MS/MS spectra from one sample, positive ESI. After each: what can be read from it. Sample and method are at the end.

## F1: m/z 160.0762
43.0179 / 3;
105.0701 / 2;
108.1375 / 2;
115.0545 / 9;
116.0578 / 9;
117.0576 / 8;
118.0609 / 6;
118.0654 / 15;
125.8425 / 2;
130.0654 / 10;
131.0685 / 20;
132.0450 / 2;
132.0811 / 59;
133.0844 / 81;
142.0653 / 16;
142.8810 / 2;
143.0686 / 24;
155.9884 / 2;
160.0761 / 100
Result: Ion C10H10NO+, likely [M+H]+ of C10H9NO; structure open. Energy setting: 50.

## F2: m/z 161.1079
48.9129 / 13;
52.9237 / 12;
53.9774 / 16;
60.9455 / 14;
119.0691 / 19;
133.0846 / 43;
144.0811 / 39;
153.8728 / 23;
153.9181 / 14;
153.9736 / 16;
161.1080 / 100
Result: Ion formula probably C10H13N2+. This scan alone may not settle the call. Energy setting: 20.

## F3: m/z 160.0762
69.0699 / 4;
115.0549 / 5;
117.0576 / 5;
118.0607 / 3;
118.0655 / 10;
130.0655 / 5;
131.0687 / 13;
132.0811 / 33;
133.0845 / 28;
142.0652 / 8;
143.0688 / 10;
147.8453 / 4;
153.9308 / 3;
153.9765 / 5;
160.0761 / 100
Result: Ion C10H10NO+, likely [M+H]+ of C10H9NO; structure open. Estimated probability 0.73. Energy setting: 50.
Fragment ions: 160.0761 C10H10NO+ (precursor) | 142.0652 C10H8N+ (loss of H2O) | 132.0811 C9H10N+ (loss of CO) | 130.0655 C9H8N+ (loss of CH2O) | 118.0655 C8H8N+ (loss of C2H2O) | 117.0576 C8H7N+• | 115.0549 C9H7+ (loss of CH3NO)

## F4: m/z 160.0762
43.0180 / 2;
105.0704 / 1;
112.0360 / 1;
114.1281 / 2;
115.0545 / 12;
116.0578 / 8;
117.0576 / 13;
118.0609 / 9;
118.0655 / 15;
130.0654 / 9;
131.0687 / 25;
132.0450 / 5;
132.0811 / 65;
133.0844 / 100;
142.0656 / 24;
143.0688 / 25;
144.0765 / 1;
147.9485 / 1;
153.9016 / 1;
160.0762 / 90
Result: Ion C10H10NO+, likely [M+H]+ of C10H9NO; structure open. Energy setting: 50.

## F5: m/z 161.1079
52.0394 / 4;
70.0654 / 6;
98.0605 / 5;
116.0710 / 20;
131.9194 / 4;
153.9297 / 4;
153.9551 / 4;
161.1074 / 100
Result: Not annotated. Energy setting: 20.

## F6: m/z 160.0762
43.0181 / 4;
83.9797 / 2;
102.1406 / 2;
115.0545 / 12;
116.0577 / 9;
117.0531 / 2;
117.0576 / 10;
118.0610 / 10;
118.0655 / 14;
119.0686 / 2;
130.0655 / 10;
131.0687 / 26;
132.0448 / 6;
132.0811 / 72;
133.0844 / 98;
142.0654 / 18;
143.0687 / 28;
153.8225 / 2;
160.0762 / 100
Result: Ion C10H10NO+, likely [M+H]+ of C10H9NO; structure open. Energy setting: 50.

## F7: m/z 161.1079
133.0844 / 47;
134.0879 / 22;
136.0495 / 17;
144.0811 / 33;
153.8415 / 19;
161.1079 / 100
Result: Ion C10H13N2+, likely [M+H]+ of C10H12N2; structure open. Energy setting: 20.

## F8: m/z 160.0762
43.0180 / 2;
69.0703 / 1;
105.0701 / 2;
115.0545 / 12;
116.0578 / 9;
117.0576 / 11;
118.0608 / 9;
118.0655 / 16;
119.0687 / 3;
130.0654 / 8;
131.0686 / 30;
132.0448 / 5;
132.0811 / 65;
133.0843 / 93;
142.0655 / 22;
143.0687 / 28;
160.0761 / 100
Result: Ion C10H10NO+, likely [M+H]+ of C10H9NO; structure open. Energy setting: 50.

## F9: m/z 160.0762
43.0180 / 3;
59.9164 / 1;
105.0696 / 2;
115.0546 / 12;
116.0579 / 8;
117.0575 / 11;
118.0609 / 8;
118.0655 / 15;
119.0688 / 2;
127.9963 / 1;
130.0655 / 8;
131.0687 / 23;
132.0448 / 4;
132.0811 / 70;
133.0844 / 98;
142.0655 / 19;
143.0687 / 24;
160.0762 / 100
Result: Ion C10H10NO+, likely [M+H]+ of C10H9NO; structure open. Energy setting: 50.

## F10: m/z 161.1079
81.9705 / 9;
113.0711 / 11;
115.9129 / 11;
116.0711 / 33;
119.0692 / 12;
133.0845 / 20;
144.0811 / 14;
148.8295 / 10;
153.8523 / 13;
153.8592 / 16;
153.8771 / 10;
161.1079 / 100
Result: Ion formula probably C10H13N2+. This scan alone may not settle the call. Energy setting: 20.

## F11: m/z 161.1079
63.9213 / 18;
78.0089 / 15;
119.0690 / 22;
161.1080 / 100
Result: Ion formula probably C10H13N2+. This scan alone may not settle the call. Energy setting: 20.

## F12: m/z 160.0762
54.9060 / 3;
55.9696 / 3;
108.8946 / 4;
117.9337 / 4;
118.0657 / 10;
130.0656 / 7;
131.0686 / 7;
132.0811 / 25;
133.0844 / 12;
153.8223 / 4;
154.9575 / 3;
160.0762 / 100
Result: Composition C10H10NO+; not identified further. This scan alone may not settle the call. Estimated probability 0.97. Energy setting: 50.
Fragment ions: 160.0762 C10H10NO+ (precursor) | 132.0811 C9H10N+ (loss of CO) | 130.0656 C9H8N+ (loss of CH2O) | 118.0657 C8H8N+ (loss of C2H2O)

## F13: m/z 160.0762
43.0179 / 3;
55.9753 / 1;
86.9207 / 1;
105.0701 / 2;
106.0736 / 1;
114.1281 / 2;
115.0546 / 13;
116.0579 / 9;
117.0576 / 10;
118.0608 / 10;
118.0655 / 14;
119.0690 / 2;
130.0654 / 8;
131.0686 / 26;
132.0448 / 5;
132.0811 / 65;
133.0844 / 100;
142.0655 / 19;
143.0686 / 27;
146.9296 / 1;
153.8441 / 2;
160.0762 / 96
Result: Ion C10H10NO+, likely [M+H]+ of C10H9NO; structure open. Energy setting: 50.

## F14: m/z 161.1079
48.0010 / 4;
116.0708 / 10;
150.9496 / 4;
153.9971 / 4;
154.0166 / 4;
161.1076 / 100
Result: Ion formula probably C10H13N2+. This scan alone may not settle the call. Energy setting: 20.

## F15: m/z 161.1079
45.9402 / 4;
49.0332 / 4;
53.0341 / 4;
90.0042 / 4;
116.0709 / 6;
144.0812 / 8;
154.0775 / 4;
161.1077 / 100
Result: Ion formula probably C10H13N2+. This scan alone may not settle the call. Energy setting: 20.

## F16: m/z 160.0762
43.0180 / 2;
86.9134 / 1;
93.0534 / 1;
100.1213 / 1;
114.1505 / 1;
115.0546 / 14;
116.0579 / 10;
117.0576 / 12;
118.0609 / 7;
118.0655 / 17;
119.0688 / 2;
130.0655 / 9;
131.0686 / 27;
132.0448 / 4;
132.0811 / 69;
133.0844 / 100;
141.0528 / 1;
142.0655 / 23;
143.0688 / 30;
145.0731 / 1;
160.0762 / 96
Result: Ion C10H10NO+, likely [M+H]+ of C10H9NO; structure open. Energy setting: 50.

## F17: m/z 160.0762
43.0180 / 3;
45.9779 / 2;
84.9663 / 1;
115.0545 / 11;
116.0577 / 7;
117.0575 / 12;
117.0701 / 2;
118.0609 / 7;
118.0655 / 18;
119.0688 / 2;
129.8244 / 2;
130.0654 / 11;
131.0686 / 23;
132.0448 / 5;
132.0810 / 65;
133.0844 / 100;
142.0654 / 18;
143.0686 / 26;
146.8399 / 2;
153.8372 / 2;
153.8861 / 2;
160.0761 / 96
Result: Ion C10H10NO+, likely [M+H]+ of C10H9NO; structure open. Energy setting: 50.

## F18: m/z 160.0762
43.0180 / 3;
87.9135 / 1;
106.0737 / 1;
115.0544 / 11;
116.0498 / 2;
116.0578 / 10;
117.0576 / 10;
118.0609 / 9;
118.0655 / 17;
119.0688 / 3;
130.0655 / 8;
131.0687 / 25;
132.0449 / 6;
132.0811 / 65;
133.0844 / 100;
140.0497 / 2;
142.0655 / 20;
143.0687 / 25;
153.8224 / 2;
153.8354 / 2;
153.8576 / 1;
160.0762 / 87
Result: Ion C10H10NO+, likely [M+H]+ of C10H9NO; structure open. Energy setting: 50.

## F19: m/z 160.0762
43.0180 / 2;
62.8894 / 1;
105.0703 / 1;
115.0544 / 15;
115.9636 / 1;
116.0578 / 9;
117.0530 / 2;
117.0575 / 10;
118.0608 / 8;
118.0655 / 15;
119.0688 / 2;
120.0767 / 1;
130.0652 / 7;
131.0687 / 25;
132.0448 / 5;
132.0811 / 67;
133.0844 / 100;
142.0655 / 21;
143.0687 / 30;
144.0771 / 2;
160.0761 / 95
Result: Ion C10H10NO+, likely [M+H]+ of C10H9NO; structure open. Energy setting: 50.

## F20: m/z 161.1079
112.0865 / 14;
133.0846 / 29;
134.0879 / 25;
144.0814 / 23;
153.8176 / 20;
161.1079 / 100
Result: Ion formula probably C10H13N2+. This scan alone may not settle the call. Energy setting: 20.

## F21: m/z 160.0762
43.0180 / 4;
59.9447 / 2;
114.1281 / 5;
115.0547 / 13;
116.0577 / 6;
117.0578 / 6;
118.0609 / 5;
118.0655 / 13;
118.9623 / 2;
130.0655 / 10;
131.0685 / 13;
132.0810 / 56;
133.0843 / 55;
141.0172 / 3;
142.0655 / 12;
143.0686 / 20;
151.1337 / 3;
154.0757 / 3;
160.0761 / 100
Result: Ion C10H10NO+, likely [M+H]+ of C10H9NO; structure open. Estimated probability 0.74. Energy setting: 50.
Fragment ions: 160.0761 C10H10NO+ (precursor) | 142.0655 C10H8N+ (loss of H2O) | 132.0810 C9H10N+ (loss of CO) | 130.0655 C9H8N+ (loss of CH2O) | 118.0655 C8H8N+ (loss of C2H2O) | 117.0578 C8H7N+• | 115.0547 C9H7+ (loss of CH3NO) | 43.0180 C2H3O+ (loss of C8H7N)

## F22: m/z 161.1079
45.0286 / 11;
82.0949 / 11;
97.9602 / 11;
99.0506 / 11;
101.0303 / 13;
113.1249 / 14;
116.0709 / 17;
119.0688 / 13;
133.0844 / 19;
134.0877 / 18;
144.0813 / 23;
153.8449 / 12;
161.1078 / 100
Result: Ion formula probably C10H13N2+. This scan alone may not settle the call. Energy setting: 20.

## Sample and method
Source: Bacteroides uniformis
Acquired on: Thermo Orbitrap Exploris 480
Medium: tryptic soy broth
Strain: strain A7
Material: culture supernatant
Sample metadata: sample source: Human gut bacteria; chromatography: Reversed phase; CORTECS UPLC T3 (50 x 2.1mm, 1.6um); condition: Control
Data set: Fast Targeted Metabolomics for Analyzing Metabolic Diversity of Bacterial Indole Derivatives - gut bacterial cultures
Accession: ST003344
